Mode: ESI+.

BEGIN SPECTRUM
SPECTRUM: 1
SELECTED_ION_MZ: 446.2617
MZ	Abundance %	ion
70.0659	74	C4H8N+
71.0692	10
72.0816	11	C4H10N+
84.0815	5	C5H10N+
86.0971	54	C5H12N+
116.0710	7	C5H10NO2+
129.1026	14	C6H13N2O+
132.1022	15	C6H14NO2+
143.1183	4	C7H15N2O+
145.0611	9	C5H9N2O3+
157.0974	10	C7H13N2O2+
171.1131	15	C8H15N2O2+
173.1288	17	C8H17N2O2+
183.1132	4
187.1446	4
199.1082	7	C9H15N2O3+
201.1238	44	C9H17N2O3+
202.0828	8	C7H12N3O4+
202.1272	11
217.1185	100	C9H17N2O4+
218.1219	46
219.1351	11	C9H19N2O4+
228.1345	9	C10H18N3O3+
229.1181	4
258.1453	20	C11H20N3O4+
287.1721	4	C12H23N4O4+
297.1565	8	C13H21N4O4+
315.1669	17	C13H23N4O5+
END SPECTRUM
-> Ion formula probably C19H36N5O7+. It comes off at 8.6 min.
Ranked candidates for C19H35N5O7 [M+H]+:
- 11% CC(O)C(N)C(=O)NC(CCCCN)C(=O)N1CCCC1C(=O)NC(C(=O)O)C(C)O (in silico)
- 89% other

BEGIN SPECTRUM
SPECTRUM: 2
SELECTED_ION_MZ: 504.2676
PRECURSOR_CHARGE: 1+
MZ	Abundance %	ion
70.0660	61	C4H8N+
72.0816	50	C4H10N+
74.0609	19	C3H8NO+
84.0816	20	C5H10N+
86.0972	100	C5H12N+
110.0719	15	C5H8N3+
116.0712	22	C5H10NO2+
117.0665	17	C4H9N2O2+
129.1028	15	C6H13N2O+
132.1024	23	C6H14NO2+
143.1183	67	C7H15N2O+
145.0612	15	C5H9N2O3+
159.0768	20	C6H11N2O3+
171.1133	37	C8H15N2O2+
173.1290	48	C8H17N2O2+
183.1134	26	C9H15N2O2+
187.0721	20	C7H11N2O4+
187.1082	18	C8H15N2O3+
189.0876	27	C7H13N2O4+
201.1241	60	C9H17N2O3+
211.1083	17	C10H15N2O3+
215.1396	14	C10H19N2O3+
217.0825	37	C8H13N2O5+
219.1344	19	C9H19N2O4+
229.1187	17	C10H17N2O4+
274.1038	21	C10H16N3O6+
286.1405	15	C12H20N3O5+
316.1513	20	C13H22N3O6+
END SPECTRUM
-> Likely formula C21H37N5O9 ([M+H]+, ion C21H38N5O9+). A better scan would help confirm this. It comes off at 8.7 min.

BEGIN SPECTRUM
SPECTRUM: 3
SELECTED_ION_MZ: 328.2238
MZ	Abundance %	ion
70.0296	4	C3H4NO+
70.0660	73	C4H8N+
72.0817	32	C4H10N+
84.0452	7	C4H6NO+
84.0816	29	C5H10N+
86.0972	58	C5H12N+
98.9849	6
102.0557	4
110.0719	11	C5H8N3+
114.0669	5	C4H8N3O+
116.0711	46	C5H10NO2+
120.0812	6	C8H10N+
129.1028	16	C6H13N2O+
130.0504	4
130.0868	8	C6H12NO2+
132.1022	4	C6H14NO2+
143.1183	8	C7H15N2O+
156.0772	6	C6H10N3O2+
169.1341	8	C9H17N2O+
183.1498	10	C10H19N2O+
185.1655	18	C10H21N2O+
197.1290	7	C10H17N2O2+
201.1239	6	C9H17N2O3+
211.1449	7	C11H19N2O2+
213.1606	5	C11H21N2O2+
215.1396	100	C10H19N2O3+
229.1552	47	C11H21N2O3+ (C5H9NO lost)
328.2242	6	C16H30N3O4+ (precursor)
END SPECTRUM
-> [M+H]+ of C16H29N3O4; a weak lead is CCC(C)C(NC(=O)C1CCCN1C(=O)C(N)C(C)C)C(=O)O or something close to it. It comes off at 8.7 min.
Ranked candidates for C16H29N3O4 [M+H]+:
- 32% CCC(C)C(NC(=O)C1CCCN1C(=O)C(N)C(C)C)C(=O)O
- 21% Diprotin B, CC(C)CC(NC(=O)C1CCCN1C(=O)C(N)C(C)C)C(=O)O
- 4% Ile-Pro-Val, CCC(C)C(N)C(=O)N1CCCC1C(=O)NC(C(=O)O)C(C)C
- 43% other

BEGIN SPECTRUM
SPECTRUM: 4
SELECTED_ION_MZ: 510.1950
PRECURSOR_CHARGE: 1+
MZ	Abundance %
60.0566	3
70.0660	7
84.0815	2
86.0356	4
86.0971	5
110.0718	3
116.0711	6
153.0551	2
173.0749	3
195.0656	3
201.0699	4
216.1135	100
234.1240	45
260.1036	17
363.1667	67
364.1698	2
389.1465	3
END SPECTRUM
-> Small ions: 116.0711 C5H10NO2+, 70.0660 C4H8N+. Tentative formulas, best first: C19H32N3O13+ (95% of fragment height). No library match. It comes off at 8.8 min.

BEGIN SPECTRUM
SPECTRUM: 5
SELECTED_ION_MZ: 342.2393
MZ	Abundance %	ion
69.0708	3
70.0660	41	C4H8N+
72.0817	10	C4H10N+
84.0452	5	C4H6NO+
84.0816	14	C5H10N+
86.0972	100	C5H12N+
88.0400	3
102.0557	3
110.0719	8	C5H8N3+
114.0668	16	C4H8N3O+
116.0711	79	C5H10NO2+
120.0813	3
128.0710	2
129.1028	5	C6H13N2O+
130.0504	3
130.0868	4	C6H12NO2+
132.1024	3
134.0969	5	C9H12N+
156.0773	4	C6H10N3O2+
197.1291	3
199.1812	67	C11H23N2O+
201.1242	2
209.1289	4	C11H17N2O2+
211.1447	5	C11H19N2O2+
227.1760	11	C12H23N2O2+
229.1553	17	C11H21N2O3+
267.1174	3
342.2412	7	C17H32N3O4+ (precursor)
END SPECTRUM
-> [M+H]+ of C17H31N3O4; a weak lead is Ile-Ile-Pro, CCC(C)C(N)C(=O)NC(C(=O)N1CCCC1C(=O)O)C(C)CC or something close to it. Class: Carboxylic acids and derivatives. It comes off at 8.8 min.
Ranked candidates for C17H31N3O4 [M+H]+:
- 22% Ile-Ile-Pro, CCC(C)C(N)C(=O)NC(C(=O)N1CCCC1C(=O)O)C(C)CC
- 8% Ile-Leu-Pro, CCC(C)C(N)C(=O)NC(CC(C)C)C(=O)N1CCCC1C(=O)O
- 5% Leu-Ile-Pro, CCC(C)C(NC(=O)C(N)CC(C)C)C(=O)N1CCCC1C(=O)O
- 5% Leu-Leu-Pro, CC(C)CC(N)C(=O)NC(CC(C)C)C(=O)N1CCCC1C(=O)O
- 60% other

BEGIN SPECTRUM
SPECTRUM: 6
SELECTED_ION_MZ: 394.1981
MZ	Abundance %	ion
69.0707	3
70.0659	7	C4H8N+
72.0815	2
86.0970	100	C5H12N+
110.0718	2
120.0810	91	C8H10N+
233.1648	44
261.1602	4	C15H21N2O2+
281.1134	21	C13H17N2O5+
END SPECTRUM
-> [M+H]+ of C19H27N3O6; a weak lead is Ile-Phe-Asp, CCC(C)C(N)C(=O)NC(Cc1ccccc1)C(=O)NC(CC(=O)O)C(=O)O or something close to it. It comes off at 8.9 min.
Ranked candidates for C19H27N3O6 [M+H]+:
- 52% Ile-Phe-Asp, CCC(C)C(N)C(=O)NC(Cc1ccccc1)C(=O)NC(CC(=O)O)C(=O)O
- 9% Leu-Phe-Asp, CC(C)CC(N)C(=O)NC(Cc1ccccc1)C(=O)NC(CC(=O)O)C(=O)O
- 39% other

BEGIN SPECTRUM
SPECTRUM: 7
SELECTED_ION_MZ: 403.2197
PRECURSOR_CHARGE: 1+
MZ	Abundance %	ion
70.0660	10	C4H8N+
72.0816	16	C4H10N+
74.0608	9	C3H8NO+
84.0815	6	C5H10N+
86.0971	68	C5H12N+
101.0715	10	C4H9N2O+
110.0718	3
116.0711	5	C5H10NO2+
118.0868	7	C5H12NO2+
129.1026	32	C6H13N2O+
132.1023	10	C6H14NO2+
143.1182	28	C7H15N2O+
157.0975	11	C7H13N2O2+
162.0553	4
171.1132	9	C8H15N2O2+
173.1290	5	C8H17N2O2+
187.1092	8	C8H15N2O3+
187.1444	100	C9H19N2O2+
189.1238	18	C8H17N2O3+
198.0765	3
201.1239	15	C9H17N2O3+
212.0922	4
215.1395	24	C10H19N2O3+
233.1136	4
247.1294	7	C10H19N2O5+
269.1295	4	C16H17N2O2+
272.1612	5	C12H22N3O4+
357.1459	4
END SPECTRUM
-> Likely formula C17H30N4O7 ([M+H]+, ion C17H31N4O7+). A better scan would help confirm this. It comes off at 8.9 min.

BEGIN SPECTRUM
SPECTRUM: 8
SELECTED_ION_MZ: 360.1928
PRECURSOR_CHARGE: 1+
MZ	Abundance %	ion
70.0660	100	C4H8N+
72.0816	11	C4H10N+
84.0815	5	C5H10N+
86.0971	20	C5H12N+
87.1004	2
110.0718	3
116.0711	25	C5H10NO2+
118.0867	8	C5H12NO2+
120.0812	20	C8H10N+
129.1027	10	C6H13N2O+
130.0867	2
132.1023	5	C6H14NO2+
143.1182	25	C7H15N2O+
144.1220	6
157.0976	5	C7H13N2O2+
157.1338	2
171.1132	14	C8H15N2O2+
172.1167	5
189.1240	8	C8H17N2O3+
190.1275	2
201.1239	3
203.1396	3
213.1240	16	C10H17N2O3+
217.1340	62	C13H17N2O+
245.1290	8	C14H17N2O2+
247.1109	4
263.1399	7	C14H19N2O3+ (C5H7NO lost)
END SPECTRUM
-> Likely formula C19H25N3O4 ([M+H]+, ion C19H26N3O4+). It comes off at 8.9 min.
Ranked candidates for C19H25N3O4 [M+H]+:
- 49% Pro-Phe-Pro, O=C(NC(Cc1ccccc1)C(=O)N1CCCC1C(=O)O)C1CCCN1
- 6% Phe-Pro-Pro, NC(Cc1ccccc1)C(=O)N1CCCC1C(=O)N1CCCC1C(=O)O
- 45% other

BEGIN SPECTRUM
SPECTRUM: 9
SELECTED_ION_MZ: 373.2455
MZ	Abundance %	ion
69.0707	3
70.0660	9	C4H8N+
72.0816	7	C4H10N+
83.0610	5	C4H7N2+
84.0451	6	C4H6NO+
84.0815	10	C5H10N+
86.0971	100	C5H12N+
101.0715	4
110.0718	3
116.0711	6	C5H10NO2+
120.0813	2
129.0663	13	C5H9N2O2+
129.1026	5	C6H13N2O+
130.0867	3
132.1023	57	C6H14NO2+
143.1183	11	C7H15N2O+
169.1340	4	C9H17N2O+
171.1132	7	C8H15N2O2+
196.1450	58	C10H18N3O+
197.1290	51	C10H17N2O2+
203.1396	10	C9H19N2O3+
214.1555	37	C10H20N3O2+
224.1398	27	C11H18N3O2+
225.1238	5	C11H17N2O3+
240.1713	2
242.1504	7	C11H20N3O3+
355.2343	48	C17H31N4O4+ (H2O lost)
373.2444	9	C17H33N4O5+ (precursor)
END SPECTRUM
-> [M+H]+ of C17H32N4O5; a weak lead is Gln-Leu-Ile, CCC(C)C(NC(=O)C(CC(C)C)NC(=O)C(N)CCC(N)=O)C(=O)O or something close to it. It comes off at 8.9 min.
Ranked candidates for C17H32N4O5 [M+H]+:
- 8% Gln-Ile-Leu, CCC(C)C(NC(=O)C(N)CCC(N)=O)C(=O)NC(CC(C)C)C(=O)O
- 5% Gln-Leu-Ile, CCC(C)C(NC(=O)C(CC(C)C)NC(=O)C(N)CCC(N)=O)C(=O)O
- 5% Gln-Leu-Leu, CC(C)CC(NC(=O)C(CC(C)C)NC(=O)C(N)CCC(N)=O)C(=O)O
- 82% other

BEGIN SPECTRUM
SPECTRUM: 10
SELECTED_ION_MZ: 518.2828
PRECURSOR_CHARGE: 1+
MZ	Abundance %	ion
70.0660	57	C4H8N+
72.0816	80	C4H10N+
74.0609	35	C3H8NO+
84.0452	13	C4H6NO+
84.0816	15	C5H10N+
86.0972	100	C5H12N+
87.0560	39	C3H7N2O+
102.0556	15	C4H8NO2+
129.1028	26	C6H13N2O+
132.1024	33	C6H14NO2+
143.1183	26	C7H15N2O+
155.1183	16	C8H15N2O+
159.0769	26	C6H11N2O3+
171.1133	18	C8H15N2O2+
173.0565	15	C6H9N2O4+
173.1290	72	C8H17N2O2+
183.1136	13	C9H15N2O2+
187.0720	33	C7H11N2O4+
187.1083	16	C8H15N2O3+
187.1445	17	C9H19N2O2+
189.1240	15	C8H17N2O3+
201.1241	42	C9H17N2O3+
215.1395	15	C10H19N2O3+
252.0985	15	C11H14N3O4+
270.1096	53	C11H16N3O5+
288.1210	26	C11H18N3O6+
323.1722	15
341.1830	14
END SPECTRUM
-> Likely formula C22H39N5O9 ([M+H]+, ion C22H40N5O9+). It comes off at 8.9 min.

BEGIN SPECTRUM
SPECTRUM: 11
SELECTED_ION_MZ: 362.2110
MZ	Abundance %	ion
70.0660	51	C4H8N+
71.0694	6
72.0816	57	C4H10N+
74.0609	13	C3H8NO+
84.0452	8	C4H6NO+
84.0815	38	C5H10N+
86.0971	100	C5H12N+
106.0505	7	C3H8NO3+
110.0719	9	C5H8N3+
116.0711	37	C5H10NO2+
119.0734	13	C8H9N+•
120.0813	26	C8H10N+
150.0587	12	C5H12NO2S+
185.1654	72	C10H21N2O+
201.1239	15	C9H17N2O3+
213.1602	13	C11H21N2O2+
217.1345	10	C13H17N2O+
218.1375	12
219.1514	15
253.0866	12
254.1183	8	C8H20N3O4S+
263.1427	14	C11H23N2O3S+ (C5H9NO lost)
270.1132	13
281.1981	12
299.0922	24
316.1189	68
316.1659	14
345.0977	16
END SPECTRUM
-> Likely formula C16H31N3O4S ([M+H]+, ion C16H32N3O4S+). It comes off at 9.0 min.

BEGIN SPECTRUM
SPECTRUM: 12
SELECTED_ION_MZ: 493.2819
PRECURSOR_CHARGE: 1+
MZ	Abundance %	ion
70.0659	11	C4H8N+
72.0816	5	C4H10N+
84.0815	9	C5H10N+
86.0971	8	C5H12N+
98.0970	19	C6H12N+
100.0762	10	C5H10NO+
112.1125	7	C7H14N+
116.0710	13	C5H10NO2+
119.0496	5	C8H7O+
129.1390	10	C7H17N2+
136.0760	13	C8H10NO+
155.1181	30	C8H15N2O+
169.1339	5	C9H17N2O+
187.1445	15	C9H19N2O2+
212.1762	7	C11H22N3O+
214.1918	18	C11H24N3O+
215.1394	7	C10H19N2O3+
229.2026	34	C11H25N4O+
251.0707	21	C16H11O3+
265.0863	60	C17H13O3+
279.1345	4	C14H19N2O4+
322.1444	9	C20H20NO3+
348.1607	5	C22H22NO3+
419.1975	7	C25H27N2O4+ (C3H10N2 lost)
450.2401	11	C26H32N3O4+ (C2H5N lost)
464.2557	19	C27H34N3O4+ (CH3N lost)
476.2557	12	C28H34N3O4+ (NH3 lost)
493.2820	100	C28H37N4O4+ (precursor)
END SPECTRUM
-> [M+H]+ of C28H36N4O4; a weak lead is O=C1C2c3cc(ccc3OC2c2ccc(O)cc2)C2CC(O)=NCCCN1CCCCNCCCN2 or something close to it. It comes off at 9.0 min.
Ranked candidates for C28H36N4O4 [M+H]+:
- 35% O=C1C2c3cc(ccc3OC2c2ccc(O)cc2)C2CC(O)=NCCCN1CCCCNCCCN2
- 12% O=C1CC2NCCCNCCCCN(CCCN1)C(=O)C=Cc1ccc(O)c(c1)Oc1ccc2cc1
- 11% O=C1CC2NCCCNCCCCN(CCCN1)C(=O)C1c3c(cccc32)OC1c1ccc(O)cc1
- 6% O=C1CC2NCCCCNCCCN(CCCN1)C(=O)C1c3cc2ccc3OC1c1ccc(O)cc1
- 36% other

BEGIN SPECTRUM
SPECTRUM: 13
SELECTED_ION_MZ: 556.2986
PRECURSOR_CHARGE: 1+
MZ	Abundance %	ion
70.0658	77	C4H8N+
72.0814	44	C4H10N+
74.0607	9	C3H8NO+
86.0969	11	C5H12N+
116.0709	15	C5H10NO2+
169.1336	4
173.1287	2
185.0923	2
197.1288	6	C10H17N2O2+
199.1809	2
209.0925	15	C10H13N2O3+
213.1234	78
215.1389	100
225.1234	4
227.1026	18	C8H13N5O3+•
243.1340	12
END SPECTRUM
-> The ion is C25H42N5O9+. A better scan would help confirm this. It comes off at 9.3 min.

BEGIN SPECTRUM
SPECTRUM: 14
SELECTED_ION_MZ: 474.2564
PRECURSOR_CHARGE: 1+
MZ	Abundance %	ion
70.0660	19	C4H8N+
72.0816	13	C4H10N+
74.0609	5	C3H8NO+
84.0452	5	C4H6NO+
84.0816	9	C5H10N+
86.0971	100	C5H12N+
104.0535	5
110.0719	5	C5H8N3+
115.0871	7	C5H11N2O+
116.0711	11	C5H10NO2+
118.0868	4	C5H12NO2+
120.0813	8	C8H10N+
129.1027	4	C6H13N2O+
130.0867	4	C6H12NO2+
132.1023	11	C6H14NO2+
143.1183	21	C7H15N2O+
171.1133	12	C8H15N2O2+
173.0563	6	C6H9N2O4+
183.1135	4	C9H15N2O2+
187.1447	15	C9H19N2O2+
189.1240	5	C8H17N2O3+
197.1292	10	C10H17N2O2+
201.1241	16	C9H17N2O3+
215.1396	7	C10H19N2O3+
229.1188	9	C10H17N2O4+
243.1345	11	C11H19N2O4+
286.1408	7	C12H20N3O5+
391.1664	8
END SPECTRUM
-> Likely formula C20H35N5O8 ([M+H]+, ion C20H36N5O8+). Class: Polypeptides. A better scan would help confirm this. It comes off at 9.3 min.

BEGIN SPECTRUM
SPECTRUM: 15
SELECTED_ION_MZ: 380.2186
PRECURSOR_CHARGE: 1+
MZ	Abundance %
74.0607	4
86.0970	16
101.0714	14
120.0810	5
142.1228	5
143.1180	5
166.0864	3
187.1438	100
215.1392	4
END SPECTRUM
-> Likely formula C19H29N3O5 ([M+H]+, ion C19H30N3O5+). It comes off at 9.3 min.

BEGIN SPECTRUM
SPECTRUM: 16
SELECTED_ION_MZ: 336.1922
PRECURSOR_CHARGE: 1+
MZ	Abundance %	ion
69.0707	5	C5H9+
70.0660	5	C4H8N+
84.0815	4	C5H10N+
86.0971	100	C5H12N+
110.0718	2
120.0812	36	C8H10N+
132.1023	3
143.1182	5	C7H15N2O+
166.0866	18	C9H12NO2+
171.1131	7	C8H15N2O2+
177.1026	29	C10H13N2O+
223.1082	13	C11H15N2O3+
END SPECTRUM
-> [M+H]+ of C17H25N3O4; a weak lead is Ile-Gly-Phe, CCC(C)C(N)C(=O)NCC(=O)NC(Cc1ccccc1)C(=O)O or something close to it. Class: Polypeptides. It comes off at 9.3 min.
Ranked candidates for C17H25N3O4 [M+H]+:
- 60% Ile-Gly-Phe, CCC(C)C(N)C(=O)NCC(=O)NC(Cc1ccccc1)C(=O)O
- 15% Leu-Gly-Phe, CC(C)CC(N)C(=O)NCC(=O)NC(Cc1ccccc1)C(=O)O
- 25% other

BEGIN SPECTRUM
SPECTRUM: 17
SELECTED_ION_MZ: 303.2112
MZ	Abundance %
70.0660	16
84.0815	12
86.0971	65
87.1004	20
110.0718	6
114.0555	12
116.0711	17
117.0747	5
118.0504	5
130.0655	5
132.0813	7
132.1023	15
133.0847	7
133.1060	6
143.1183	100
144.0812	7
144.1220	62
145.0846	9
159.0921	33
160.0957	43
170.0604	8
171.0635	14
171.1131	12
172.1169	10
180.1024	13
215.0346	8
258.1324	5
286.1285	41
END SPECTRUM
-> Small ions: 116.0711 C5H10NO2+, 114.0555 C5H8NO2+, 86.0971 C5H12N+, 84.0815 C5H10N+, 70.0660 C4H8N+. No confident formula. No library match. It comes off at 9.3 min.

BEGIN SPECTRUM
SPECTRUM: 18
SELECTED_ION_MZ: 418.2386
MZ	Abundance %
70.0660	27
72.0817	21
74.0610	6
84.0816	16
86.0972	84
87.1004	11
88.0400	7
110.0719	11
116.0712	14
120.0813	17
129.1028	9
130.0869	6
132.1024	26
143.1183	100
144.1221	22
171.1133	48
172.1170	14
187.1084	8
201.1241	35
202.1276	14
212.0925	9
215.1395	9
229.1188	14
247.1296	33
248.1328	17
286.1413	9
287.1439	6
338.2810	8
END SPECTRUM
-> Likely formula C18H32N4O7 ([M+H]+, ion C18H33N4O7+). The selected precursor is its M+1 isotope peak. It comes off at 9.4 min.

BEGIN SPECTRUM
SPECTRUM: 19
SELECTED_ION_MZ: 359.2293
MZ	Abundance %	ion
70.0659	12	C4H8N+
84.0815	4	C5H10N+
86.0971	87	C5H12N+
87.1003	12
116.0710	55	C5H10NO2+
117.0745	13
132.1022	10	C6H14NO2+
141.1025	4
143.1182	29	C7H15N2O+
156.1022	4
171.1131	8	C8H15N2O2+
183.1134	6	C9H15N2O2+
189.1239	12	C8H17N2O3+
200.1402	5	C9H18N3O2+
201.1237	100	C9H17N2O3+
228.1348	2
229.1192	6	C10H17N2O4+
229.1548	7	C11H21N2O3+
230.1586	5
243.1344	9	C11H19N2O4+
244.1375	7
341.2176	3
END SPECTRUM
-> [M+H]+ of C16H30N4O5; a weak lead is Asn-Ile-Leu, CCC(C)C(NC(=O)C(N)CC(N)=O)C(=O)NC(CC(C)C)C(=O)O or something close to it. Class: Polypeptides. It comes off at 9.4 min.

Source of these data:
Organism or sample type: Mus musculus
MS platform: Q-Exactive
Study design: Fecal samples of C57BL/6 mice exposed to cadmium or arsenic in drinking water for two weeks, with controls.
Time: 2 weeks exposure
Medium: drinking water
Material: feces
Method: nanoLC Q-Exactive positive DDA
Strain: C57BL/6
Data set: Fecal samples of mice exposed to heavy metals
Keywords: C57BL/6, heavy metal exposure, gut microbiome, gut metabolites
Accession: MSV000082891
